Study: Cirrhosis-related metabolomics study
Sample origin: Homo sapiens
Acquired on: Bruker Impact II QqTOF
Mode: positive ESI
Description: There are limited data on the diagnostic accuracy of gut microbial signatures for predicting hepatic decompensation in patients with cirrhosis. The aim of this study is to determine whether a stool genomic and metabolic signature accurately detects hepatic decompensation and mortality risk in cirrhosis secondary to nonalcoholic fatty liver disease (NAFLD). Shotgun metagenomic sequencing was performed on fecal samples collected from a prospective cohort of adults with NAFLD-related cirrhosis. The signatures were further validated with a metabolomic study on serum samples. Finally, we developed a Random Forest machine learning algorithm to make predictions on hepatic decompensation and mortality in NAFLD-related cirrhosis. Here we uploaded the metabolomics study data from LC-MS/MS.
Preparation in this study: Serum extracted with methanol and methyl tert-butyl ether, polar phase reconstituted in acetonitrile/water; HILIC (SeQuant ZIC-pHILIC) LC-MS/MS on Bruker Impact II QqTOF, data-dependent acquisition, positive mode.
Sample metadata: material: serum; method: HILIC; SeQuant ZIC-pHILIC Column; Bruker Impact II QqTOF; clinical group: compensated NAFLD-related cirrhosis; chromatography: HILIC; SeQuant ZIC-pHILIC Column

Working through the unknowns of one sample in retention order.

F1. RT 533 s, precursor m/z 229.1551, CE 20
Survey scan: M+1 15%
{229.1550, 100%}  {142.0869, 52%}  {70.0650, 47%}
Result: Best ion formula, uncertain: C11H21N2O3+.
Assigned peaks: 70.0650: C4H8N+; 142.0869: C7H12NO2+; 229.1550: precursor

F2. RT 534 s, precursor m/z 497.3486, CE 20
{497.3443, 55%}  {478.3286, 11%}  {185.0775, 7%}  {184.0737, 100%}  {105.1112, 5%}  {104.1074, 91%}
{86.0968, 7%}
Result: By mass alone: 104.1074 C5H14NO+, 86.0968 C5H12N+. Commonly read as 104.1074 (choline), though other structures fit.

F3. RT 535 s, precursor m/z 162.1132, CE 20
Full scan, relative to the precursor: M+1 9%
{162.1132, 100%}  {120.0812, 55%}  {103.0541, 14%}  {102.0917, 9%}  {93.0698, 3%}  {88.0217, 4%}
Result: Best ion formula, uncertain: C7H16NO3+. This ion alone may not settle the call.

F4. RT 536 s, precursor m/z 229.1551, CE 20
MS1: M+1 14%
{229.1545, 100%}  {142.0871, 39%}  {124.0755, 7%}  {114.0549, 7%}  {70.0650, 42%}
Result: Likely formula C11H20N2O3 ([M+H]+, ion C11H21N2O3+). Likely class: Carboxylic acids and derivatives.
Assigned peaks: 70.0650: C4H8N+; 114.0549: C5H8NO2+; 124.0755: C7H10NO+; 142.0871: C7H12NO2+; 229.1545: precursor

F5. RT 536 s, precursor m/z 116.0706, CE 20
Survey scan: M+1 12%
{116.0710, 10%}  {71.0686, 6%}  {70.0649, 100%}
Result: Likely Proline, O=C(O)C1CCCN1 or a close isomer (C5H9NO2, [M+H]+).
Assigned peaks: 70.0649: C4H8N+; 116.0710: precursor
Possible structures for C5H9NO2 [M+H]+ (probability): Proline, O=C(O)C1CCCN1, p=0.46; other, p=0.54

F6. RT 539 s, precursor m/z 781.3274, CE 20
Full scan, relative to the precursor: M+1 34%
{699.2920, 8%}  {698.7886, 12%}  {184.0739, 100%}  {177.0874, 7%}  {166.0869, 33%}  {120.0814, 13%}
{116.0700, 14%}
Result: By mass alone: 120.0814 C8H10N+, 116.0700 C5H10NO2+.

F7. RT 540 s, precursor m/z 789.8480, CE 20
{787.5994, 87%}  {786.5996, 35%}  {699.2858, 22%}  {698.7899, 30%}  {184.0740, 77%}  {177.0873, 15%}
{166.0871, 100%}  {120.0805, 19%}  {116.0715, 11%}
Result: Precursor loses C3H9NO2 to 698.7899. By mass alone: 116.0715 C5H10NO2+. The spectrum may be mixed.

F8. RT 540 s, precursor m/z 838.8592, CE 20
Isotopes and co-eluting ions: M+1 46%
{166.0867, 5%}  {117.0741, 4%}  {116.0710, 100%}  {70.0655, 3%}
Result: Reads as multiply charged ion. This ion alone may not settle the call.

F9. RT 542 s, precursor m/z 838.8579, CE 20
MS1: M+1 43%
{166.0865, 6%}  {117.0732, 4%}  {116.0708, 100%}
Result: Reads as multiply charged ion. This ion alone may not settle the call.

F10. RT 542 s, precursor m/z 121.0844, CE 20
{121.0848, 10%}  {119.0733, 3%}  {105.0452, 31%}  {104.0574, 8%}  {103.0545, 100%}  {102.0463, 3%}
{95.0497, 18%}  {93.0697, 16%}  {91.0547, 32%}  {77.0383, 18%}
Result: Best ion formula, uncertain: C8H10N+. What was isolated is the M+1 isotope of that ion.

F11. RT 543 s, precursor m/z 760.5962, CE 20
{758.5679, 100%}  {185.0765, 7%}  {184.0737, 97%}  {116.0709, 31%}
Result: Ion formula C42H83NO8P+; adduct and structure open.
Assigned peaks: 116.0709: C5H10NO2+; 184.0737: C5H15NO4P+

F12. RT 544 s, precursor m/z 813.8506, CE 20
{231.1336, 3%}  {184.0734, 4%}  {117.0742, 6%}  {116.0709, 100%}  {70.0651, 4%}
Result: Reads as multiply charged ion. This ion alone may not settle the call. The spectrum may be mixed.

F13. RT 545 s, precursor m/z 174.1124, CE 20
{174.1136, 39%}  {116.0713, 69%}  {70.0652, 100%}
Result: Likely formula C8H15NO3 ([M+H]+, ion C8H16NO3+).
Assigned peaks: 70.0652: C4H8N+; 116.0713: C5H10NO2+; 174.1136: precursor

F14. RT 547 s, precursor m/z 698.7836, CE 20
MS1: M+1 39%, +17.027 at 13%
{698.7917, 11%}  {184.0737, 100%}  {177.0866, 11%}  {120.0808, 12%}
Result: Reads as multiply charged ion. This ion alone may not settle the call.

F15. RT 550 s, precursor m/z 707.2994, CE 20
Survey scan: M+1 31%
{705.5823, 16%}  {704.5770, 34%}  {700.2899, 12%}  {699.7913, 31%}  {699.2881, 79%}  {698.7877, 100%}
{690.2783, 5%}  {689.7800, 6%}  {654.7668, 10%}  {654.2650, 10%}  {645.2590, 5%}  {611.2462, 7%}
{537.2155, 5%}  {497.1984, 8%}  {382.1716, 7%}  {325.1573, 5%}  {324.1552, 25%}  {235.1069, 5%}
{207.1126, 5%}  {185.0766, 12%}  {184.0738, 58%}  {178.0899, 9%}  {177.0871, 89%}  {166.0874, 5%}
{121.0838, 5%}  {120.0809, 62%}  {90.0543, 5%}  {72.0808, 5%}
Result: Reads as multiply charged ion. This ion alone may not settle the call.
